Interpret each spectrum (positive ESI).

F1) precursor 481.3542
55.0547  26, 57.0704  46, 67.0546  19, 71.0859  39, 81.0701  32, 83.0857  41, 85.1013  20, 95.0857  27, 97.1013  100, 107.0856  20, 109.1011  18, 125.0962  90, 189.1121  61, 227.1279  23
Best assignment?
Best ion formula, uncertain: C28H49O6+. Estimated probability 0.81. It comes off at 6.8 min.
Peaks: 227.1279 C12H19O4+; 189.1121 C9H17O4+; 125.0962 C8H13O+; 109.1011 C8H13+; 107.0856 C8H11+; 97.1013 C7H13+; 95.0857 C7H11+; 85.1013 C6H13+; 83.0857 C6H11+; 81.0701 C6H9+; 71.0859 C5H11+; 67.0546 C5H7+; 57.0704 C4H9+; 55.0547 C4H7+

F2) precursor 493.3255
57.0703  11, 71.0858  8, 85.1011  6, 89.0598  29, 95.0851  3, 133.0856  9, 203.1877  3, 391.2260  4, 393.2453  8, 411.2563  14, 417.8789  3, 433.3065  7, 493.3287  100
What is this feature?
Fragments with one fitting formula: 133.0856 C6H13O3+, 95.0851 C7H11+, 89.0598 C4H9O2+, 85.1011 C6H13+, 71.0858 C5H11+, 57.0703 C4H9+. No confident formula. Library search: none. It comes off at 6.7 min.

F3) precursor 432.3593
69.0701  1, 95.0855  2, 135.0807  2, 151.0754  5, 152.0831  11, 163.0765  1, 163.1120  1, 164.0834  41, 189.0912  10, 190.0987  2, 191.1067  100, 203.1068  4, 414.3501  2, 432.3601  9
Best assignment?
Fragments with one fitting formula: 151.0754 C9H11O2+. Formula candidates: C24H51NO3P+ (97% of fragment height); C26H46N3O2+ (93% of fragment height). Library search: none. It comes off at 7.3 min.

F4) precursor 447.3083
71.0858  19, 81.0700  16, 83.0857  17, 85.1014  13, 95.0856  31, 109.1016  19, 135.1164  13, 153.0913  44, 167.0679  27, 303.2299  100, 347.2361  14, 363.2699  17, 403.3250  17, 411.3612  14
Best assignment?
Fragments with one fitting formula: 153.0913 C9H13O2+, 135.1164 C10H15+, 109.1016 C8H13+, 95.0856 C7H11+, 85.1014 C6H13+, 83.0857 C6H11+, 81.0700 C6H9+, 71.0858 C5H11+. Formula candidates: C25H44NaO5+ (73% of fragment height). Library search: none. It comes off at 6.8 min.

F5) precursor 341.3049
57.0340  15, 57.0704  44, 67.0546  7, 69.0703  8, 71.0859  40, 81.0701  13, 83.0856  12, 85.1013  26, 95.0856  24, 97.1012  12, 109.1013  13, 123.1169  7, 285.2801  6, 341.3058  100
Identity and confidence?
Likely the lipid MG 18:0 (C21H42O4, [M+H-H2O]+). Estimated probability 0.81. It comes off at 6.8 min.
Peaks: 341.3058 C21H41O3+ precursor; 123.1169 C9H15+; 109.1013 C8H13+; 97.1012 C7H13+; 95.0856 C7H11+; 85.1013 C6H13+; 83.0856 C6H11+; 81.0701 C6H9+; 71.0859 C5H11+; 69.0703 C5H9+; 67.0546 C5H7+; 57.0704 C4H9+; 57.0340 C3H5O+

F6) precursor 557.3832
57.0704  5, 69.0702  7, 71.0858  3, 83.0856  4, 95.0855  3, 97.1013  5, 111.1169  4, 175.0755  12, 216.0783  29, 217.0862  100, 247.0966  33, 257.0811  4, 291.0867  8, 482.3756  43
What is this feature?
Ion C34H53O6+, likely [M+H]+ of C34H52O6; structure open. Estimated probability 0.81. It comes off at 7.1 min.
Peaks: 482.3756 C32H50O3+•; 291.0867 C15H15O6+; 247.0966 C14H15O4+; 217.0862 C13H13O3+; 216.0783 C13H12O3+•; 175.0755 C11H11O2+; 97.1013 C7H13+; 69.0702 C5H9+; 57.0704 C4H9+

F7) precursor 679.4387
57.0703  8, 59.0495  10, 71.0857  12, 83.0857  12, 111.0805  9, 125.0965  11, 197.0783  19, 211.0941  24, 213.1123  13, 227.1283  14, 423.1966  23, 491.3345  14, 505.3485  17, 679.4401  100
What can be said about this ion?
Best ion formula, uncertain: C36H64NaO10+. It comes off at 7.0 min.
Peaks: 679.4401 C36H64NaO10+ precursor; 505.3485 C28H50NaO6+ (loss of C8H14O4); 491.3345 C27H48NaO6+ (loss of C9H16O4); 227.1283 C12H19O4+; 213.1123 C11H17O4+; 211.0941 C9H16NaO4+; 197.0783 C8H14NaO4+; 125.0965 C8H13O+; 111.0805 C7H11O+; 83.0857 C6H11+; 71.0857 C5H11+; 59.0495 C3H7O+; 57.0703 C4H9+

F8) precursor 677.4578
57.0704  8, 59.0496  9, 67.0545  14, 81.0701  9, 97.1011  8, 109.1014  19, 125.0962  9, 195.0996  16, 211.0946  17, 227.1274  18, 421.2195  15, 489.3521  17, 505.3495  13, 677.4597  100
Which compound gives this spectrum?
Best ion formula, uncertain: C37H66NaO9+. It comes off at 7.4 min.
Peaks: 677.4597 C37H66NaO9+ precursor; 505.3495 C28H50NaO6+ (loss of C9H16O3); 421.2195 C21H34NaO7+; 227.1274 C12H19O4+; 211.0946 C9H16NaO4+; 195.0996 C9H16NaO3+; 125.0962 C8H13O+; 109.1014 C8H13+; 97.1011 C7H13+; 81.0701 C6H9+; 67.0545 C5H7+; 59.0496 C3H7O+; 57.0704 C4H9+

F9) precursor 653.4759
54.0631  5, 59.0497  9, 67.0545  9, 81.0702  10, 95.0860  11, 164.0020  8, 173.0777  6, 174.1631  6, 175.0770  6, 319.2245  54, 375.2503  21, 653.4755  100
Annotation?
Best ion formula, uncertain: C39H66NaO6+. It comes off at 7.4 min.
Peaks: 653.4755 C39H66NaO6+ precursor; 375.2503 C21H36NaO4+; 319.2245 C18H32NaO3+; 173.0777 C6H14NaO4+; 95.0860 C7H11+; 81.0702 C6H9+; 67.0545 C5H7+; 59.0497 C3H7O+

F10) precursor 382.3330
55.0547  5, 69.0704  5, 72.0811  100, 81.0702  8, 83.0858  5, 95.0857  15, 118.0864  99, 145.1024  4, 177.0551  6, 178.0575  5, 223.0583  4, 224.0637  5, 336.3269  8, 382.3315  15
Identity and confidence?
Tentatively the lipid FA 18:1 amide of valine (C23H43NO3, [M+H]+). Estimated probability 0.59. It comes off at 6.6 min.
Peaks: 382.3315 C23H44NO3+ precursor; 336.3269 C22H42NO+ (loss of CH2O2); 118.0864 C5H12NO2+; 95.0857 C7H11+; 83.0858 C6H11+; 81.0702 C6H9+; 72.0811 C4H10N+; 69.0704 C5H9+; 55.0547 C4H7+

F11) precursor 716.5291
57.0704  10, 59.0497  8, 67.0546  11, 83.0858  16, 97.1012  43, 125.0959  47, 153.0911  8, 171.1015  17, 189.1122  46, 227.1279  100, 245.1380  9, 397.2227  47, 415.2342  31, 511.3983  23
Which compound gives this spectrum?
Best ion formula, uncertain: C39H74NO10+. It comes off at 7.4 min.
Peaks: 511.3983 C30H55O6+; 415.2342 C21H35O8+; 245.1380 C12H21O5+; 227.1279 C12H19O4+; 189.1122 C9H17O4+; 171.1015 C9H15O3+; 153.0911 C9H13O2+; 125.0959 C8H13O+; 97.1012 C7H13+; 83.0858 C6H11+; 67.0546 C5H7+; 59.0497 C3H7O+; 57.0704 C4H9+

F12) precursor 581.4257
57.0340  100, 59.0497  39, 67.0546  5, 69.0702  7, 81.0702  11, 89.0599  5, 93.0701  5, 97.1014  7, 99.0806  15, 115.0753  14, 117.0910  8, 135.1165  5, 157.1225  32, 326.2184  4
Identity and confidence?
Ion C30H61O10+, likely [M+H]+ of C30H60O10; structure open. Estimated probability 0.73. It comes off at 5.3 min.
Peaks: 157.1225 C9H17O2+; 135.1165 C10H15+; 117.0910 C6H13O2+; 115.0753 C6H11O2+; 99.0806 C6H11O+; 97.1014 C7H13+; 93.0701 C7H9+; 89.0599 C4H9O2+; 81.0702 C6H9+; 69.0702 C5H9+; 67.0546 C5H7+; 59.0497 C3H7O+; 57.0340 C3H5O+
Candidates, with the chance of each: C=CCOCC(C)OCC(C)OCC(C)OCC(C)OCC(C)OCC(C)OCC(C)OCC(C)OCC(C)O as [M+H]+ (in silico) 0.09; PPG (10), CC(O)COC(C)COC(C)COC(C)COC(C)COC(C)COC(C)COC(C)COC(C)COC(C)CO as [M+H-H2O]+ 0.09; C=CCOC(C)COC(C)COC(C)COC(C)COC(C)COC(C)COC(C)COC(C)COC(C)CO as [M+H]+ (in silico) 0.05; C=CCOCC(C)OCC(C)OCC(C)OCC(C)O as [2M+H]+ 0.05; something else 0.72

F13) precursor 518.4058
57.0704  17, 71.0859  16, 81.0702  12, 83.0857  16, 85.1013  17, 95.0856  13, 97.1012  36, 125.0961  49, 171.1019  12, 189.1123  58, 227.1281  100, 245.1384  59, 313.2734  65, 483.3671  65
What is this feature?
Best ion formula, uncertain: C28H56NO7+. It comes off at 6.8 min.
Peaks: 483.3671 C28H51O6+ (loss of H2O + NH3); 313.2734 C19H37O3+; 245.1384 C12H21O5+; 227.1281 C12H19O4+; 189.1123 C9H17O4+; 171.1019 C9H15O3+; 125.0961 C8H13O+; 97.1012 C7H13+; 95.0856 C7H11+; 85.1013 C6H13+; 83.0857 C6H11+; 81.0702 C6H9+; 71.0859 C5H11+; 57.0704 C4H9+

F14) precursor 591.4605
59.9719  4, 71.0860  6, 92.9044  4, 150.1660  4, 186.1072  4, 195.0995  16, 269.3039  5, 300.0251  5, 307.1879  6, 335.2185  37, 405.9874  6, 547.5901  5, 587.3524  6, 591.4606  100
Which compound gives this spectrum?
Fragments with one fitting formula: 71.0860 C5H11+. No confident formula. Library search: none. It comes off at 7.5 min.

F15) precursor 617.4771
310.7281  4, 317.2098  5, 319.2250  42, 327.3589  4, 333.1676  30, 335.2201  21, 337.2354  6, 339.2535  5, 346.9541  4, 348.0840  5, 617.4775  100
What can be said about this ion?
Best ion formula, uncertain: C36H66NaO6+. This scan alone may not settle the call. Estimated probability 0.55. It comes off at 7.3 min.
Peaks: 617.4775 C36H66NaO6+ precursor; 339.2535 C20H35O4+; 337.2354 C18H34NaO4+; 335.2201 C18H32NaO4+; 333.1676 C17H26NaO5+; 319.2250 C18H32NaO3+; 317.2098 C18H30NaO3+

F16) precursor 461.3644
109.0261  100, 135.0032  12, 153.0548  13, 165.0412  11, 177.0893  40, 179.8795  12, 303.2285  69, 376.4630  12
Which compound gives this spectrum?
Fragments with one fitting formula: 165.0412 C6H5N4O2+, 153.0548 C8H9O3+. No confident formula. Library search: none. It comes off at 7.5 min.

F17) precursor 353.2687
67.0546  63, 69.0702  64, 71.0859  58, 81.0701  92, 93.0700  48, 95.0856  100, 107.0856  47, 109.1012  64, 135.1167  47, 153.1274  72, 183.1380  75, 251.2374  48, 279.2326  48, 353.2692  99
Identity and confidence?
Tentatively the lipid MG 18:2;O (C21H38O5, [M+H-H2O]+). Estimated probability 0.53. It comes off at 5.3 min.
Peaks: 353.2692 C21H37O4+ precursor; 279.2326 C18H31O2+ (loss of C3H6O2); 251.2374 C17H31O+ (loss of C4H6O3); 183.1380 C11H19O2+ (loss of C10H18O2); 153.1274 C10H17O+; 135.1167 C10H15+; 109.1012 C8H13+; 107.0856 C8H11+; 95.0856 C7H11+; 93.0700 C7H9+; 81.0701 C6H9+; 71.0859 C5H11+; 69.0702 C5H9+; 67.0546 C5H7+

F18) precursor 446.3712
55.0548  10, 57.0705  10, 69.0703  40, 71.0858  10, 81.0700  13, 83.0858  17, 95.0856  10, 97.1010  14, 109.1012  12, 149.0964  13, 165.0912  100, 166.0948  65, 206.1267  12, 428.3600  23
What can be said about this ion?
Ion formula C29H49O3+; adduct and structure open. The selected precursor is its M+1 isotope peak. Estimated probability 0.92. It comes off at 6.6 min.

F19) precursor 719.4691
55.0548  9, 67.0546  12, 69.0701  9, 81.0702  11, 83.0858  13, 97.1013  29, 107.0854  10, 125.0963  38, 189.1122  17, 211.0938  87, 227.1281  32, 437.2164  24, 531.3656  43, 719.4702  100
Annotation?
Fragments with one fitting formula: 125.0963 C8H13O+, 107.0854 C8H11+, 97.1013 C7H13+, 83.0858 C6H11+, 81.0702 C6H9+, 69.0701 C5H9+, 67.0546 C5H7+, 55.0548 C4H7+. No confident formula. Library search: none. It comes off at 7.1 min.

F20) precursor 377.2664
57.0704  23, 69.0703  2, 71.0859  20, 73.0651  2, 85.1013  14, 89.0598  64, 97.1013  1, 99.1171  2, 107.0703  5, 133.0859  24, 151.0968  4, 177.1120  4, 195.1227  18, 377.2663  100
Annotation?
Likely the lipid MG 18:2 (C21H38O4, [M+Na]+). Another ion of the same compound would help confirm this. Estimated probability 0.77. It comes off at 6.1 min.
Peaks: 377.2663 C21H38NaO4+ precursor; 151.0968 C6H15O4+; 107.0703 C4H11O3+; 85.1013 C6H13+; 71.0859 C5H11+; 57.0704 C4H9+

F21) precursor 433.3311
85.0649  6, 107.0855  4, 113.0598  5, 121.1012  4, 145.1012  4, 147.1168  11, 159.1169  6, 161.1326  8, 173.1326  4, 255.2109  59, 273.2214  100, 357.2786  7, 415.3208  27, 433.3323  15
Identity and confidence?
[M+H]+ of C27H44O4; a weak lead is Barbourgenin, CC1C2C(CC3C4CCC5CC(O)CCC5(C)C4CCC32C)OC12CCC(CO)CO2 or something close to it. Estimated probability 0.51. It comes off at 5.6 min.
Peaks: 433.3323 C27H45O4+ precursor; 415.3208 C27H43O3+ (loss of H2O); 357.2786 C24H37O2+ (loss of C3H8O2); 273.2214 C19H29O+ (loss of C8H16O3); 255.2109 C19H27+ (loss of C8H18O4); 173.1326 C13H17+; 161.1326 C12H17+; 159.1169 C12H15+; 147.1168 C11H15+; 145.1012 C11H13+; 113.0598 C6H9O2+; 85.0649 C5H9O+
Candidates for C27H44O4 [M+H]+, with the chance of each: Barbourgenin, CC1C2C(CC3C4CCC5CC(O)CCC5(C)C4CCC32C)OC12CCC(CO)CO2 0.05; CC1C2C(CC3C4CCC5CC(O)CCC5(C)C4CCC32C)OC12CCC(C)(O)CO2 0.05; CC1COC2(OC3CC4C5CCC6CC(O)CCC6(C)C5CCC4(C)C3C2C)C(O)C1 0.04; CC1COC(C2(O)OC3CC4C5CCC6CC(O)CCC6(C)C5CCC4(C)C3C2C)C1 0.03; something else 0.83

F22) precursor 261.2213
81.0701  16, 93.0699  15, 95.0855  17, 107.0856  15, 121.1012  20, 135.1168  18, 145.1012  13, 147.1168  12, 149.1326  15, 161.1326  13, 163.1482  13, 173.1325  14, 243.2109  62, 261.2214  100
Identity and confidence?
Tentatively the lipid FA 18:3 (C18H30O2, [M+H-H2O]+). Estimated probability 0.54. It comes off at 6.1 min.
Peaks: 261.2214 C18H29O+ precursor; 243.2109 C18H27+ (loss of H2O); 173.1325 C13H17+ (loss of C5H12O); 163.1482 C12H19+ (loss of C6H10O); 161.1326 C12H17+ (loss of C6H12O); 149.1326 C11H17+ (loss of C7H12O); 147.1168 C11H15+ (loss of C7H14O); 145.1012 C11H13+ (loss of C7H16O); 135.1168 C10H15+ (loss of C8H14O); 121.1012 C9H13+ (loss of C9H16O); 107.0856 C8H11+ (loss of C10H18O); 95.0855 C7H11+ (loss of C11H18O); 93.0699 C7H9+ (loss of C11H20O); 81.0701 C6H9+ (loss of C12H20O)

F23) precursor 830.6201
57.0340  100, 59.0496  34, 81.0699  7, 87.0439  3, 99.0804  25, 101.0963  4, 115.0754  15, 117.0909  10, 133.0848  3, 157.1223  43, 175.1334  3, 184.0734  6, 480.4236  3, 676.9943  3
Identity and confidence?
Best ion formula, uncertain: C42H88NO14+. Estimated probability 0.56. It comes off at 6.1 min.
Peaks: 157.1223 C9H17O2+; 117.0909 C6H13O2+; 115.0754 C6H11O2+; 101.0963 C6H13O+; 99.0804 C6H11O+; 81.0699 C6H9+; 59.0496 C3H7O+; 57.0340 C3H5O+
Candidates for C42H84O14 [M+NH4]+, with the chance of each: C=CCOCC(C)OCC(C)OCC(C)OCC(C)OCC(C)OCC(C)OCC(C)OCC(C)OCC(C)OCC(C)OCC(C)OCC(C)OCC(C)O (in silico) 0.08; C=CCOC(C)COC(C)COC(C)COC(C)COC(C)COC(C)COC(C)COC(C)COC(C)COC(C)COC(C)COC(C)COC(C)CO (in silico) 0.05; something else 0.87

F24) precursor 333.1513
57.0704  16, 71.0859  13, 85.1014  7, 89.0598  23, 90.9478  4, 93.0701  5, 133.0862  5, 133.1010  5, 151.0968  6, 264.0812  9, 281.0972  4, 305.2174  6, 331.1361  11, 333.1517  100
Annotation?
Fragments with one fitting formula: 151.0968 C6H15O4+, 133.1010 C10H13+, 133.0862 C6H13O3+, 93.0701 C7H9+, 89.0598 C4H9O2+, 85.1014 C6H13+, 71.0859 C5H11+, 57.0704 C4H9+. No confident formula. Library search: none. It comes off at 6.2 min.

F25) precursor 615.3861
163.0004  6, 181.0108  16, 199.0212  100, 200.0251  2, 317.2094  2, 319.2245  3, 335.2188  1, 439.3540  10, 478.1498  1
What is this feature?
Best ion formula, uncertain: C34H56NaO8+. Estimated probability 0.69. It comes off at 7.1 min.
Peaks: 439.3540 C28H48NaO2+ (loss of C6H8O6); 199.0212 C6H8NaO6+; 181.0108 C6H6NaO5+; 163.0004 C6H4NaO4+

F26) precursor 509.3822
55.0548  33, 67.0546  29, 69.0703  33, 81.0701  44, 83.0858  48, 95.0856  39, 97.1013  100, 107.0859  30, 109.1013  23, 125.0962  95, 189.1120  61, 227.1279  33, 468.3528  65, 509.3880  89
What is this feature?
Fragments with one fitting formula: 125.0962 C8H13O+, 109.1013 C8H13+, 107.0859 C8H11+, 97.1013 C7H13+, 95.0856 C7H11+, 83.0858 C6H11+, 81.0701 C6H9+, 69.0703 C5H9+, 67.0546 C5H7+. No confident formula. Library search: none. It comes off at 6.9 min.

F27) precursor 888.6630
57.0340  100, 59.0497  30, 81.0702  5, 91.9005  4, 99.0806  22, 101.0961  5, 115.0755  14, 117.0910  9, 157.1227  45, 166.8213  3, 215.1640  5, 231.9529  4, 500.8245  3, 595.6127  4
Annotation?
Best ion formula, uncertain: C45H94NO15+. Estimated probability 0.55. It comes off at 6.3 min.
Peaks: 215.1640 C12H23O3+; 157.1227 C9H17O2+; 117.0910 C6H13O2+; 115.0755 C6H11O2+; 101.0961 C6H13O+; 99.0806 C6H11O+; 81.0702 C6H9+; 59.0497 C3H7O+; 57.0340 C3H5O+
Candidates for C45H90O15 [M+NH4]+, with the chance of each: C=CCOC(C)COC(C)COC(C)COC(C)COC(C)COC(C)COC(C)COC(C)COC(C)COC(C)COC(C)COC(C)COC(C)COC(C)CO (in silico) 0.10; something else 0.90

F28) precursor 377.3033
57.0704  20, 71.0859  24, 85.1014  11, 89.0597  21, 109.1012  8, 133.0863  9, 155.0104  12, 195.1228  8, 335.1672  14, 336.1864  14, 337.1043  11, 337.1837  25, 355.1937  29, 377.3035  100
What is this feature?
Fragments with one fitting formula: 133.0863 C6H13O3+, 109.1012 C8H13+, 89.0597 C4H9O2+, 85.1014 C6H13+, 71.0859 C5H11+, 57.0704 C4H9+. No confident formula. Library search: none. It comes off at 6.8 min.

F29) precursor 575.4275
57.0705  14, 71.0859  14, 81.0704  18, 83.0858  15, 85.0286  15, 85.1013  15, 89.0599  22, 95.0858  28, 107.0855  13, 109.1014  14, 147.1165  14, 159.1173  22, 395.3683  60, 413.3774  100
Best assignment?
Fragments with one fitting formula: 159.1173 C12H15+, 147.1165 C11H15+, 109.1014 C8H13+, 107.0855 C8H11+, 95.0858 C7H11+, 89.0599 C4H9O2+, 85.1013 C6H13+, 85.0286 C4H5O2+, 83.0858 C6H11+, 81.0704 C6H9+, 71.0859 C5H11+. Formula candidates: C30H59N2O8+ (96% of fragment height). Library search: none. It comes off at 6.1 min.

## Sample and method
Source: Homo sapiens
Acquired on: Q Exactive
Method: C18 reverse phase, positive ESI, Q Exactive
Time: day 23
Material: feces swab
Clinical group: Staphylococcus aureus device infection
Extract: ethanol-water (9:1)
Treatment: bacteriophage therapy with antibiotics
Data set: Bacteriophage
MassIVE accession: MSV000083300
